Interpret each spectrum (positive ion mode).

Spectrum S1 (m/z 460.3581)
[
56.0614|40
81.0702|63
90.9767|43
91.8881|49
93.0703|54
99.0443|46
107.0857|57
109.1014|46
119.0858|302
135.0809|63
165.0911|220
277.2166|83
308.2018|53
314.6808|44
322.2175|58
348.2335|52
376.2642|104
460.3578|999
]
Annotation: Small ions: 135.0809 C9H11O+, 119.0858 C9H11+, 109.1014 C8H13+, 107.0857 C8H11+, 99.0443 C5H7O2+, 93.0703 C7H9+, 81.0702 C6H9+. Retention time: 322 s.

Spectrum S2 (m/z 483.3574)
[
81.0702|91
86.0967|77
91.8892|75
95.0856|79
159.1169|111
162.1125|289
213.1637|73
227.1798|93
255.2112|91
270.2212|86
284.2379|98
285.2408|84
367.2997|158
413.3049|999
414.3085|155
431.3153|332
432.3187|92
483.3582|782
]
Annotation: Small ions: 162.1125 C7H16NO3+, 159.1169 C12H15+, 95.0856 C7H11+, 86.0967 C5H12N+, 81.0702 C6H9+. Retention time: 269 s.

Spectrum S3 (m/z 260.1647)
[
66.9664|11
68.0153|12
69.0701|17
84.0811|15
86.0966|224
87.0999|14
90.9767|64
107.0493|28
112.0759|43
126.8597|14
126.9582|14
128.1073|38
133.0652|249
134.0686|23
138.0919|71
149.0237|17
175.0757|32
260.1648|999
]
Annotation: Likely formula C16H21NO2 ([M+H]+, ion C16H22NO2+). Retention time: 237 s.
Peak formulas, by exact mass: 260.1648 C16H22NO2+ (precursor); 175.0757 C11H11O2+ (loss of C5H11N); 138.0919 C8H12NO+; 133.0652 C9H9O+; 128.1073 C7H14NO+; 112.0759 C6H10NO+; 107.0493 C7H7O+; 86.0966 C5H12N+; 84.0811 C5H10N+; 69.0701 C5H9+

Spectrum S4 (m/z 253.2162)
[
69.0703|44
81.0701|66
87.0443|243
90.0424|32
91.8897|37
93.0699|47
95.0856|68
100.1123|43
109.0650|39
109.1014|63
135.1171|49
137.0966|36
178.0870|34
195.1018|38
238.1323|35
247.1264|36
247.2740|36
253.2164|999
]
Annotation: Likely formula C16H28O2 ([M+H]+, ion C16H29O2+). Retention time: 324 s.
Peak formulas, by exact mass: 253.2164 C16H29O2+ (precursor); 137.0966 C9H13O+; 135.1171 C10H15+; 109.1014 C8H13+; 109.0650 C7H9O+; 95.0856 C7H11+; 93.0699 C7H9+; 87.0443 C4H7O2+; 81.0701 C6H9+; 69.0703 C5H9+

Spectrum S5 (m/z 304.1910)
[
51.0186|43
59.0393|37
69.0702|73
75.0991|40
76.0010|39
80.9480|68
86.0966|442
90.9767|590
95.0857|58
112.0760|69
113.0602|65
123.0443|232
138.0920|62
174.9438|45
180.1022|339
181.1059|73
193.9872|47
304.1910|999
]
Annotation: Composition C18H26NO3+; not identified further. Retention time: 246 s.
Peak formulas, by exact mass: 304.1910 C18H26NO3+ (precursor); 180.1022 C10H14NO2+; 138.0920 C8H12NO+; 123.0443 C7H7O2+; 113.0602 C6H9O2+; 112.0760 C6H10NO+; 95.0857 C7H11+; 86.0966 C5H12N+; 69.0702 C5H9+

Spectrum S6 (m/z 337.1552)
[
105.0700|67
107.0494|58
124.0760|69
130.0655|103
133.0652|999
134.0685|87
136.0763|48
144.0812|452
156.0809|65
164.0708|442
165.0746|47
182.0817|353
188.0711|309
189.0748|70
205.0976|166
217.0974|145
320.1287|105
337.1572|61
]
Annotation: [M+H]+ of C20H20N2O3, probably O=C(O)C(Cc1c[nH]c2ccccc12)NCC=Cc1ccc(O)cc1. Retention time: 182 s.
Candidates for C20H20N2O3 [M+H]+, with the chance of each: 0.74 O=C(O)C(Cc1c[nH]c2ccccc12)NCC=Cc1ccc(O)cc1; 0.26 none of these
Peak formulas, by exact mass: 337.1572 C20H21N2O3+ (precursor); 320.1287 C20H18NO3+ (loss of NH3); 217.0974 C12H13N2O2+ (*CNC(Cc1c[nH]c2ccccc12)C(=O)O); 205.0976 C11H13N2O2+ (*NC(Cc1c[nH]c2ccccc12)C(=O)O); 188.0711 C11H10NO2+ (*C(Cc1c[nH]c2ccccc12)C(=O)O); 182.0817 C9H12NO3+; 164.0708 C9H10NO2+; 156.0809 C11H10N+; 144.0812 C10H10N+; 136.0763 C8H10NO+; 133.0652 C9H9O+ (*CC=Cc1ccc(O)cc1); 130.0655 C9H8N+ indolylmethyl (quinolinium); 124.0760 C7H10NO+; 107.0494 C7H7O+; 105.0700 C8H9+

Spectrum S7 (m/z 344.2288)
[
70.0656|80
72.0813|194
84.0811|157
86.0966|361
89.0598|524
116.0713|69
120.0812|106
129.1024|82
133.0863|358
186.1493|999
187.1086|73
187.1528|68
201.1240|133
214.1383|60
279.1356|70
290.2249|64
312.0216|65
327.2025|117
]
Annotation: Ion formula probably C14H34NO8+. This scan alone may not settle the call. Retention time: 138 s.
Peak formulas, by exact mass: 327.2025 C14H31O8+ (loss of NH3); 186.1493 C10H20NO2+; 133.0863 C6H13O3+; 89.0598 C4H9O2+

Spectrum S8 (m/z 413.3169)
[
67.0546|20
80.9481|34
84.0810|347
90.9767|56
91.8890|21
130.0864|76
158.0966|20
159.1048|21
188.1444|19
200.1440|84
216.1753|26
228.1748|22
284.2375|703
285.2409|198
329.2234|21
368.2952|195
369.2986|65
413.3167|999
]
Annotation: Ion formula probably C26H41N2O2+. Retention time: 220 s.
Peak formulas, by exact mass: 413.3167 C26H41N2O2+ (precursor); 368.2952 C25H38NO+ (loss of CH3NO); 284.2375 C20H30N+; 200.1440 C14H18N+; 130.0864 C6H12NO2+; 84.0810 C5H10N+

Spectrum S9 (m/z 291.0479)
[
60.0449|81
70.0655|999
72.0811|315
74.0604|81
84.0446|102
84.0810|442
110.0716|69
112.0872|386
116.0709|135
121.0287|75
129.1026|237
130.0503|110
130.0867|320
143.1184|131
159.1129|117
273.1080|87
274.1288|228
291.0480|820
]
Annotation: Small ions: 130.0867 C6H12NO2+, 130.0503 C5H8NO3+, 116.0709 C5H10NO2+, 112.0872 C5H10N3+, 110.0716 C5H8N3+, 84.0810 C5H10N+, 84.0446 C4H6NO+, 74.0604 C3H8NO+, 72.0811 C4H10N+, 70.0655 C4H8N+, 60.0449 C2H6NO+. Retention time: 16 s.

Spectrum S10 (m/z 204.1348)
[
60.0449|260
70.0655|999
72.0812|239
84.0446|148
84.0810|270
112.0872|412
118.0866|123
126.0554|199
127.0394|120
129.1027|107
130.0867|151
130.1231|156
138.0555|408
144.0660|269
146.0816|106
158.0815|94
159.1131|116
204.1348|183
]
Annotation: Likely formula C8H17N3O3 ([M+H]+, ion C8H18N3O3+). Likely class: Carboxylic acids and derivatives. Retention time: 17 s.
Peak formulas, by exact mass: 204.1348 C8H18N3O3+ (precursor); 159.1131 C7H15N2O2+ (loss of CH3NO); 158.0815 C7H12NO3+ (loss of CH6N2); 146.0816 C6H12NO3+ (loss of C2H6N2); 144.0660 C6H10NO3+ (loss of C2H8N2); 130.1231 C7H16NO+ (loss of CH2N2O2); 130.0867 C6H12NO2+ (loss of C2H6N2O); 129.1027 C6H13N2O+ (loss of C2H5NO2); 126.0554 C6H8NO2+ (loss of C2H10N2O); 118.0866 C5H12NO2+ (loss of C3H6N2O); 112.0872 C5H10N3+ (loss of C3H8O3); 84.0810 C5H10N+; 84.0446 C4H6NO+; 72.0812 C4H10N+; 70.0655 C4H8N+; 60.0449 C2H6NO+

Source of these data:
Organism or sample type: Homo sapiens
Acquired on: Q Exactive
Preparation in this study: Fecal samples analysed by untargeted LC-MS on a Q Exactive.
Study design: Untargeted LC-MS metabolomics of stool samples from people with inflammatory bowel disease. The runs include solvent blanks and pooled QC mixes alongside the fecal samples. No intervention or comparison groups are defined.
Material: feces
Clinical group: inflammatory bowel disease
Project: IBD Stool Samples Metabolomics
MassIVE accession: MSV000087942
